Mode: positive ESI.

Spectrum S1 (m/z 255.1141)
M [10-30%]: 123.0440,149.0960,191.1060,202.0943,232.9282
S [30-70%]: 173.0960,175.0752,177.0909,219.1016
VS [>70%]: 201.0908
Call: Ranked ion formulas (unconfirmed): C13H20O3P+, score 0.09. tR 139 s.

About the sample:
Organism: Mus musculus
Instrument: Q Exactive
Sample: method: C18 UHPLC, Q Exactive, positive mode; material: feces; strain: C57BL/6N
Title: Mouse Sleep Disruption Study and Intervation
Keywords: Sleep Disruption
Accession: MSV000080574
